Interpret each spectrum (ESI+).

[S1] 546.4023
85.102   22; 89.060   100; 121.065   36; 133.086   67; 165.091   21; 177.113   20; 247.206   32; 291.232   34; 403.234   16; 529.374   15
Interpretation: [M+NH4]+ of C29H52O8; a weak lead is CCCCCCCCCc1ccc(OCCOCCOCCOCCOCCOCCOCCO)cc1 or something close to it. Class: Benzene and substituted derivatives. Estimated probability 0.52. It comes off at 6.8 min.
Peak formulas, by exact mass: 85.102: C6H13+; 121.065: C8H9O+; 165.091: C10H13O2+; 247.206: C17H27O+; 291.232: C19H31O2+; 403.234: C20H35O8+; 529.374: C29H53O8+ (NH3 lost)
Possible structures for C29H52O8 [M+NH4]+ (probability): CCCCCCCCCc1ccc(OCCOCCOCCOCCOCCOCCOCCO)cc1: 0.22; CCCCCCC(C)(C)c1ccc(OCCOCCOCCOCCOCCOCCOCCO)cc1: 0.18; not listed: 0.60

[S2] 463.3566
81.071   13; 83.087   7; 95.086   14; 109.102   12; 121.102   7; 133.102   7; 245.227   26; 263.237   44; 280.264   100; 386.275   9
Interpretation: Tentative composition C32H47O2+. This ion alone may not settle the call. Estimated probability 0.58. It comes off at 7.2 min.
Peak formulas, by exact mass: 81.071: C6H9+; 83.087: C6H11+; 95.086: C7H11+; 109.102: C8H13+; 121.102: C9H13+; 133.102: C10H13+; 245.227: C18H29+; 263.237: C18H31O+

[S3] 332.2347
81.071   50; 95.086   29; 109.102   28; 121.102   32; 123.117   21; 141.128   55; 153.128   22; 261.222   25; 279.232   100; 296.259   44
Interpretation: Precursor loses HCl to 296.259. By mass alone: 123.117 C9H15+, 121.102 C9H13+, 109.102 C8H13+, 95.086 C7H11+, 81.071 C6H9+. It comes off at 6.5 min.

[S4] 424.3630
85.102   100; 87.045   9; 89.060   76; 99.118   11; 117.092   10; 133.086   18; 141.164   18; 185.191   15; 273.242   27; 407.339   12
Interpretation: [M+NH4]+ of C22H46O6; a weak lead is Laureth-5, CCCCCCCCCCCCOCCOCCOCCOCCOCCO or something close to it. Class: Organooxygen compounds. Estimated probability 0.70. It comes off at 7.0 min.
Peak formulas, by exact mass: 85.102: C6H13+; 87.045: C4H7O2+; 99.118: C7H15+; 117.092: C6H13O2+; 141.164: C10H21+; 185.191: C12H25O+; 407.339: C22H47O6+ (NH3 lost)

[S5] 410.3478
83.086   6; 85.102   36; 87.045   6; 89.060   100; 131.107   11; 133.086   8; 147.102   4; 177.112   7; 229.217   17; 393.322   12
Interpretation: [M+NH4]+ of C21H44O6; a weak lead is 2-[2-[2-[2-(2-undecoxyethoxy)ethoxy]ethoxy]ethoxy]ethanol, CCCCCCCCCCCOCCOCCOCCOCCOCCO or something close to it. Class: Organooxygen compounds. Estimated probability 0.51. It comes off at 6.5 min.
Peak formulas, by exact mass: 83.086: C6H11+; 85.102: C6H13+; 87.045: C4H7O2+; 131.107: C7H15O2+; 393.322: C21H45O6+ (NH3 lost)

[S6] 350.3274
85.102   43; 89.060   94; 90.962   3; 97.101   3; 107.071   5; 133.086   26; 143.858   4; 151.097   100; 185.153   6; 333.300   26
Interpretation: [M+NH4]+ of C19H40O4; a weak lead is 2-[2-(2-tridecoxyethoxy)ethoxy]ethanol, CCCCCCCCCCCCCOCCOCCOCCO or something close to it. Class: Organooxygen compounds. Estimated probability 0.57. It comes off at 7.3 min.
Peak formulas, by exact mass: 85.102: C6H13+; 107.071: C4H11O3+; 151.097: C6H15O4+; 333.300: C19H41O4+ (NH3 lost)
Possible structures for C19H40O4 [M+NH4]+ (probability): 2-[2-(2-tridecoxyethoxy)ethoxy]ethanol, CCCCCCCCCCCCCOCCOCCOCCO: 0.57; not listed: 0.43

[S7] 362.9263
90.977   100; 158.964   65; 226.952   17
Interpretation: Probably not a sample metabolite as such: salt cluster ion, C5H5O10Na6+. Estimated probability 0.94. It comes off at 9.4 min.

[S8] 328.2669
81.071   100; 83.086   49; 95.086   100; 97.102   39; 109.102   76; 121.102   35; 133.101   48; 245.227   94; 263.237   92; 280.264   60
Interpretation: Tentative formulas, best first: C19H38NOS+ (100% of fragment height). Precursor loses CH4S to 280.264. By mass alone: 121.102 C9H13+, 109.102 C8H13+, 97.102 C7H13+, 95.086 C7H11+, 83.086 C6H11+, 81.071 C6H9+. It comes off at 7.8 min.

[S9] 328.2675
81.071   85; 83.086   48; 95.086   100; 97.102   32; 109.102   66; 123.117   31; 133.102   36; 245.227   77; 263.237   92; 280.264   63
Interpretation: Tentative formulas, best first: C19H38NOS+ (100% of fragment height). Precursor loses CH4S to 280.264. By mass alone: 123.117 C9H15+, 109.102 C8H13+, 97.102 C7H13+, 95.086 C7H11+, 83.086 C6H11+, 81.071 C6H9+. It comes off at 6.5 min.

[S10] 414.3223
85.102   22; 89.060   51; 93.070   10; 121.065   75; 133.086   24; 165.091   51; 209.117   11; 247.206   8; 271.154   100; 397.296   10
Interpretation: Likely formula C23H40O5 ([M+NH4]+, ion C23H44NO5+). Estimated probability 1.00. It comes off at 7.0 min.
Peak formulas, by exact mass: 85.102: C6H13+; 93.070: C7H9+; 121.065: C8H9O+; 165.091: C10H13O2+; 209.117: C12H17O3+; 271.154: C14H23O5+; 397.296: C23H41O5+ (NH3 lost)
Possible structures for C23H40O5 [M+NH4]+ (probability): CCCCCCC(C)(C)c1ccc(OCCOCCOCCOCCO)cc1: 0.30; not listed: 0.70

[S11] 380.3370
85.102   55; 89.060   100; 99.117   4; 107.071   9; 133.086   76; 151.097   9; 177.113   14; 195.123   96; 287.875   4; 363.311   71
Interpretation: [M+NH4]+ of C20H42O5; probably 3,6,9,12-Tetraoxatetracosan-1-ol, CCCCCCCCCCCCOCCOCCOCCOCCO or a near isomer. Class: Organooxygen compounds. Estimated probability 0.83. It comes off at 6.7 min.
Peak formulas, by exact mass: 85.102: C6H13+; 99.117: C7H15+; 107.071: C4H11O3+; 151.097: C6H15O4+; 195.123: C8H19O5+; 363.311: C20H43O5+ (NH3 lost)
Possible structures for C20H42O5 [M+NH4]+ (probability): 3,6,9,12-Tetraoxatetracosan-1-ol, CCCCCCCCCCCCOCCOCCOCCOCCO: 0.83; 2-[2-[2-[2-(3-methylundecoxy)ethoxy]ethoxy]ethoxy]ethanol, CCCCCCCCC(C)CCOCCOCCOCCOCCO: 0.06; not listed: 0.11

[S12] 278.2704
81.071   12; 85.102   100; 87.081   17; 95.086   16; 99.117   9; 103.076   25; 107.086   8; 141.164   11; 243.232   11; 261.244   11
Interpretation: Likely formula C15H32O3 ([M+NH4]+, ion C15H36NO3+). Estimated probability 0.82. It comes off at 6.7 min.
Peak formulas, by exact mass: 81.071: C6H9+; 85.102: C6H13+; 87.081: C5H11O+; 95.086: C7H11+; 99.117: C7H15+; 103.076: C5H11O2+; 107.086: C8H11+; 141.164: C10H21+; 243.232: C15H31O2+ (H2O + NH3 lost); 261.244: C15H33O3+ (NH3 lost)
Possible structures for C15H32O3 [M+NH4]+ (probability): CCCCCCCCCCOCCOCC(C)O (in silico): 0.19; not listed: 0.81

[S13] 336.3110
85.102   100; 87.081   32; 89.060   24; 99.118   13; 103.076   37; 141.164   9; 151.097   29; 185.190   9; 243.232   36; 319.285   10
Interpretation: [M+NH4]+ of C18H38O4; a weak lead is Triethylene Glycol Monododecyl Ether, CCCCCCCCCCCCOCCOCCOCCO or something close to it. Class: Organooxygen compounds. Estimated probability 0.59. It comes off at 7.3 min.
Peak formulas, by exact mass: 85.102: C6H13+; 87.081: C5H11O+; 99.118: C7H15+; 103.076: C5H11O2+; 141.164: C10H21+; 151.097: C6H15O4+; 243.232: C15H31O2+ (C3H11NO2 lost); 319.285: C18H39O4+ (NH3 lost)

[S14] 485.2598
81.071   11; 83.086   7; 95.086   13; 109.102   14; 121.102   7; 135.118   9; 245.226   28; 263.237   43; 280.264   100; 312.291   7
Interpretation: By mass alone: 135.118 C10H15+, 121.102 C9H13+, 109.102 C8H13+, 95.086 C7H11+, 83.086 C6H11+, 81.071 C6H9+. It comes off at 8.2 min.

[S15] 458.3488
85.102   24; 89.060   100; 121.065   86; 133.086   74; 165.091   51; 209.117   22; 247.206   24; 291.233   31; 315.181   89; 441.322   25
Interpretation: [M+NH4]+ of C25H44O6; a weak lead is CCCCCCCCCc1ccc(OCCOCCOCCOCCOCCO)cc1 or something close to it. Class: Benzene and substituted derivatives. Estimated probability 0.51. It comes off at 6.9 min.
Peak formulas, by exact mass: 85.102: C6H13+; 121.065: C8H9O+; 165.091: C10H13O2+; 209.117: C12H17O3+; 247.206: C17H27O+; 315.181: C16H27O6+; 441.322: C25H45O6+ (NH3 lost)
Possible structures for C25H44O6 [M+NH4]+ (probability): CCCCCCC(C)(C)c1ccc(OCCOCCOCCOCCOCCO)cc1: 0.28; CCCCCCCCCc1ccc(OCCOCCOCCOCCOCCO)cc1: 0.14; not listed: 0.58

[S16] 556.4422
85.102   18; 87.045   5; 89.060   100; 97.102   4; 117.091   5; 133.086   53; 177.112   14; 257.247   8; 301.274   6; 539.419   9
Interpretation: [M+NH4]+ of C28H58O9; a weak lead is Octaethylene glycol monododecyl ether, CCCCCCCCCCCCOCCOCCOCCOCCOCCOCCOCCOCCO or something close to it. Class: Organooxygen compounds. Estimated probability 0.58. It comes off at 7.1 min.
Peak formulas, by exact mass: 85.102: C6H13+; 87.045: C4H7O2+; 89.060: C4H9O2+; 117.091: C6H13O2+; 133.086: C6H13O3+; 177.112: C8H17O4+; 301.274: C18H37O3+; 539.419: C28H59O9+ (NH3 lost)
Possible structures for C28H58O9 [M+NH4]+ (probability): Octaethylene glycol monododecyl ether, CCCCCCCCCCCCOCCOCCOCCOCCOCCOCCOCCOCCO: 0.58; not listed: 0.42

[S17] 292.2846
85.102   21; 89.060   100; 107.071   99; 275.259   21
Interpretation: [M+NH4]+ of C16H34O3; a weak lead is 2-(2-dodecoxyethoxy)ethanol, CCCCCCCCCCCCOCCOCCO or something close to it. Class: Organooxygen compounds. Estimated probability 0.54. It comes off at 7.4 min.
Peak formulas, by exact mass: 85.102: C6H13+; 107.071: C4H11O3+; 275.259: C16H35O3+ (NH3 lost)
Possible structures for C16H34O3 [M+NH4]+ (probability): 2-(2-dodecoxyethoxy)ethanol, CCCCCCCCCCCCOCCOCCO: 0.54; 2-[2-(10-methylundecoxy)ethoxy]ethanol, CC(C)CCCCCCCCCOCCOCCO: 0.04; 2-[2-(9-methylundecoxy)ethoxy]ethanol, CCC(C)CCCCCCCCOCCOCCO: 0.03; not listed: 0.39

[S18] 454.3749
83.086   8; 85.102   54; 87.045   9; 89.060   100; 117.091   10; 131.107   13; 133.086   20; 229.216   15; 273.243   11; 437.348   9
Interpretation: [M+NH4]+ of C23H48O7; a weak lead is CCCCCCCCCCCOCCOCCOCCOCCOCCOCCO or something close to it. Class: Organooxygen compounds. Estimated probability 0.51. It comes off at 6.5 min.
Peak formulas, by exact mass: 83.086: C6H11+; 85.102: C6H13+; 87.045: C4H7O2+; 89.060: C4H9O2+; 117.091: C6H13O2+; 131.107: C7H15O2+; 133.086: C6H13O3+; 229.216: C14H29O2+; 437.348: C23H49O7+ (NH3 lost)

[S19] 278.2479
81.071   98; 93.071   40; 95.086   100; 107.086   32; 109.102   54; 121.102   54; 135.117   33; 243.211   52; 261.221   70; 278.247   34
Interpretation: Likely the lipid FA 18:3 amide (C18H31NO, [M+H]+). Estimated probability 0.77. It comes off at 6.6 min.
Peak formulas, by exact mass: 81.071: C6H9+; 93.071: C7H9+; 95.086: C7H11+; 107.086: C8H11+; 109.102: C8H13+; 121.102: C9H13+; 135.117: C10H15+; 243.211: C18H27+ (H2O + NH3 lost); 261.221: C18H29O+ (NH3 lost); 278.247: precursor

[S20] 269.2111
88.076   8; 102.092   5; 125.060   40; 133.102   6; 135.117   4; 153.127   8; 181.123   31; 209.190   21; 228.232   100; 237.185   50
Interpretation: Likely formula C16H28O3 ([M+H]+, ion C16H29O3+). Estimated probability 0.85. It comes off at 6.8 min.
Peak formulas, by exact mass: 125.060: C7H9O2+; 133.102: C10H13+; 153.127: C10H17O+; 181.123: C11H17O2+ (C5H12O lost); 209.190: C14H25O+ (C2H4O2 lost); 237.185: C15H25O2+ (CH4O lost)

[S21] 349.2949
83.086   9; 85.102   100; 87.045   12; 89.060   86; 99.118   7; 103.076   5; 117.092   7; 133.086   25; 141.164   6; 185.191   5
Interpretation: Likely formula C19H40O5 ([M+H]+, ion C19H41O5+). Class: Organooxygen compounds. Estimated probability 1.00. It comes off at 6.6 min.
Peak formulas, by exact mass: 83.086: C6H11+; 85.102: C6H13+; 87.045: C4H7O2+; 99.118: C7H15+; 103.076: C5H11O2+; 117.092: C6H13O2+; 141.164: C10H21+; 185.191: C12H25O+
Possible structures for C19H40O5 [M+H]+ (probability): CCCCCCCCCCOCCOCCOCCOCC(C)O (in silico): 0.08; CCCCCCCCCCOCC(C)OCCOCCOCCO (in silico): 0.03; CCCCCCCCCCOCCOCCOCCOCCCO (in silico): 0.03; not listed: 0.86

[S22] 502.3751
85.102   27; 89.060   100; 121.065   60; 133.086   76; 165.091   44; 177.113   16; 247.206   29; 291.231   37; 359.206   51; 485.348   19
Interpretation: [M+NH4]+ of C27H48O7; a weak lead is CCCCCCCCCc1ccc(OCCOCCOCCOCCOCCOCCO)cc1 or something close to it. Class: Benzene and substituted derivatives. Estimated probability 0.51. It comes off at 6.8 min.
Peak formulas, by exact mass: 85.102: C6H13+; 121.065: C8H9O+; 165.091: C10H13O2+; 247.206: C17H27O+; 359.206: C18H31O7+; 485.348: C27H49O7+ (NH3 lost)
Possible structures for C27H48O7 [M+NH4]+ (probability): CCCCCCC(C)(C)c1ccc(OCCOCCOCCOCCOCCOCCO)cc1: 0.21; CCCCCCCCCc1ccc(OCCOCCOCCOCCOCCOCCO)cc1: 0.14; not listed: 0.65

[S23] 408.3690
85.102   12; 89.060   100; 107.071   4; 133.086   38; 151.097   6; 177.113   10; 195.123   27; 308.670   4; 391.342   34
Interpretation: [M+NH4]+ of C22H46O5; a weak lead is 2-[2-[2-(2-tetradecoxyethoxy)ethoxy]ethoxy]ethanol, CCCCCCCCCCCCCCOCCOCCOCCOCCO or something close to it. Class: Organooxygen compounds. Estimated probability 0.68. It comes off at 8.6 min.
Peak formulas, by exact mass: 85.102: C6H13+; 107.071: C4H11O3+; 151.097: C6H15O4+; 195.123: C8H19O5+; 391.342: C22H47O5+ (NH3 lost)
Possible structures for C22H46O5 [M+NH4]+ (probability): 2-[2-[2-(2-tetradecoxyethoxy)ethoxy]ethoxy]ethanol, CCCCCCCCCCCCCCOCCOCCOCCOCCO: 0.68; not listed: 0.32

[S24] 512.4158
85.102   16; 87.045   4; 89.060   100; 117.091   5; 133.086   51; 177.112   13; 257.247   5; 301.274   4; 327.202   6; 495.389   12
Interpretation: [M+NH4]+ of C26H54O8; probably Dodecylheptaglycol, CCCCCCCCCCCCOCCOCCOCCOCCOCCOCCOCCO or a near isomer. Class: Organooxygen compounds. Estimated probability 0.70. It comes off at 7.2 min.
Peak formulas, by exact mass: 85.102: C6H13+; 87.045: C4H7O2+; 89.060: C4H9O2+; 117.091: C6H13O2+; 133.086: C6H13O3+; 177.112: C8H17O4+; 257.247: C16H33O2+; 327.202: C14H31O8+; 495.389: C26H55O8+ (NH3 lost)
Possible structures for C26H54O8 [M+NH4]+ (probability): Dodecylheptaglycol, CCCCCCCCCCCCOCCOCCOCCOCCOCCOCCOCCO: 0.70; not listed: 0.30

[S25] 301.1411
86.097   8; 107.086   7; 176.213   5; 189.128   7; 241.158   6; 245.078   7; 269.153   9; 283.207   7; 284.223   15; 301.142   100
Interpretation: Precursor loses C4H8 to 245.078. By mass alone: 107.086 C8H11+, 86.097 C5H12N+. It comes off at 6.7 min.

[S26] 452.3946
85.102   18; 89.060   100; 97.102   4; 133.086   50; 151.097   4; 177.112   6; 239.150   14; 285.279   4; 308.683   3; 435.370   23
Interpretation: [M+NH4]+ of C24H50O6; a weak lead is CCCCCCCCCCCCCCOCCOCCOCCOCCOCCO or something close to it. Class: Organooxygen compounds. Estimated probability 0.54. It comes off at 8.5 min.
Peak formulas, by exact mass: 85.102: C6H13+; 97.102: C7H13+; 239.150: C10H23O6+; 435.370: C24H51O6+ (NH3 lost)
Possible structures for C24H50O6 [M+NH4]+ (probability): CCCCCCCCCCCCCCOCCOCCOCCOCCOCCO: 0.54; not listed: 0.46

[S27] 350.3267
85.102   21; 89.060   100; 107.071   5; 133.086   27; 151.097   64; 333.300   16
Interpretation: [M+NH4]+ of C19H40O4; a weak lead is 2-[2-(2-tridecoxyethoxy)ethoxy]ethanol, CCCCCCCCCCCCCOCCOCCOCCO or something close to it. Class: Organooxygen compounds. Estimated probability 0.56. It comes off at 8.0 min.
Peak formulas, by exact mass: 85.102: C6H13+; 107.071: C4H11O3+; 151.097: C6H15O4+; 333.300: C19H41O4+ (NH3 lost)
Possible structures for C19H40O4 [M+NH4]+ (probability): 2-[2-(2-tridecoxyethoxy)ethoxy]ethanol, CCCCCCCCCCCCCOCCOCCOCCO: 0.56; 2-[2-[2-(11-methyldodecoxy)ethoxy]ethoxy]ethanol, CC(C)CCCCCCCCCCOCCOCCOCCO: 0.07; not listed: 0.37

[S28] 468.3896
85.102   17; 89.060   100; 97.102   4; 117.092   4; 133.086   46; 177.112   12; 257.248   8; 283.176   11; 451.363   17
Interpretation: Likely formula C24H50O7 ([M+NH4]+, ion C24H54NO7+). Class: Organooxygen compounds. Estimated probability 0.82. It comes off at 7.2 min.
Peak formulas, by exact mass: 85.102: C6H13+; 257.248: C16H33O2+; 283.176: C12H27O7+; 451.363: C24H51O7+ (NH3 lost)
Possible structures for C24H50O7 [M+NH4]+ (probability): Hexaethylene glycol monododecyl ether, CCCCCCCCCCCCOCCOCCOCCOCCOCCOCCO: 0.38; CCCCCCCCCCC(C)OCCOCCOCCOCCOCCOCCO (in silico): 0.05; not listed: 0.57

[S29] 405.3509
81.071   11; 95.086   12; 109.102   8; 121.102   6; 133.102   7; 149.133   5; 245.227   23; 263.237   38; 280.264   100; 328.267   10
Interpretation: By mass alone: 149.133 C11H17+, 133.102 C10H13+, 121.102 C9H13+, 109.102 C8H13+, 95.086 C7H11+, 81.071 C6H9+. It comes off at 7.8 min.

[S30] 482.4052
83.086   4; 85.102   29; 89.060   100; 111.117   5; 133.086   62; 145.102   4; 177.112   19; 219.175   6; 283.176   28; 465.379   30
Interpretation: Likely formula C25H52O7 ([M+NH4]+, ion C25H56NO7+). Class: Organooxygen compounds. Estimated probability 0.89. It comes off at 7.1 min.
Peak formulas, by exact mass: 85.102: C6H13+; 111.117: C8H15+; 145.102: C11H13+; 219.175: C15H23O+; 283.176: C12H27O7+; 465.379: C25H53O7+ (NH3 lost)
Possible structures for C25H52O7 [M+NH4]+ (probability): CCCCCCCCCCCCCOCCOCCOCCOCCOCCOCCO: 0.28; CCCCCCCCCCCC(C)OCCOCCOCCOCCOCCOCCO (in silico): 0.06; not listed: 0.66

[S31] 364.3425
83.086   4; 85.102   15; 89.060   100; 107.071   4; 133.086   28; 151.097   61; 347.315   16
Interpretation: [M+NH4]+ of C20H42O4; a weak lead is 2-[2-(2-tetradecoxyethoxy)ethoxy]ethanol, CCCCCCCCCCCCCCOCCOCCOCCO or something close to it. Class: Organooxygen compounds. Estimated probability 0.61. It comes off at 8.6 min.
Peak formulas, by exact mass: 85.102: C6H13+; 107.071: C4H11O3+; 151.097: C6H15O4+
Possible structures for C20H42O4 [M+NH4]+ (probability): 2-[2-(2-tetradecoxyethoxy)ethoxy]ethanol, CCCCCCCCCCCCCCOCCOCCOCCO: 0.61; not listed: 0.39

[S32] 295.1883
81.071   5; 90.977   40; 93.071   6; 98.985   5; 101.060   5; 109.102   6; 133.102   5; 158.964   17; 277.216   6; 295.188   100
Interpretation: Composition C15H28NaO4+; not identified further. This ion alone may not settle the call. It comes off at 7.1 min.

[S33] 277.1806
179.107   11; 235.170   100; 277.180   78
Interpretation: Likely formula C17H24O3 ([M+H]+, ion C17H25O3+). Estimated probability 0.74. It comes off at 6.4 min.
Peak formulas, by exact mass: 179.107: C11H15O2+ (C6H10O lost); 235.170: C15H23O2+ (C2H2O lost); 277.180: precursor
Possible structures for C17H24O3 [M+H]+ (probability): (3,6-ditert-butyl-2-formylphenyl) acetate, CC(=O)Oc1c(C(C)(C)C)ccc(C(C)(C)C)c1C=O: 0.09; (2,6-ditert-butyl-4-formylphenyl) acetate, CC(=O)Oc1c(C(C)(C)C)cc(C=O)cc1C(C)(C)C: 0.04; CC(=O)OC=C1C=C(C(C)(C)C)C(=O)C(C(C)(C)C)=C1: 0.03; not listed: 0.84

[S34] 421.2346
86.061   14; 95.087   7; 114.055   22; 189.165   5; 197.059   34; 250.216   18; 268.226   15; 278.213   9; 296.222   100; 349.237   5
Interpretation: Tentative composition C25H34NaO4+. This ion alone may not settle the call. Some main peaks are unassigned, so the spectrum may be mixed. It comes off at 6.7 min.

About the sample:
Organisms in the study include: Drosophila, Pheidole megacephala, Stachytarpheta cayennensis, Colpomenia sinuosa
Acquired on: Q Exactive
Run details: method: C18 reverse phase, positive mode, Q Exactive; extract: methanol (100%); material: seawater dissolved organic matter; latitude and longitude as deposited: 21.63 N, 158.05 W
Project: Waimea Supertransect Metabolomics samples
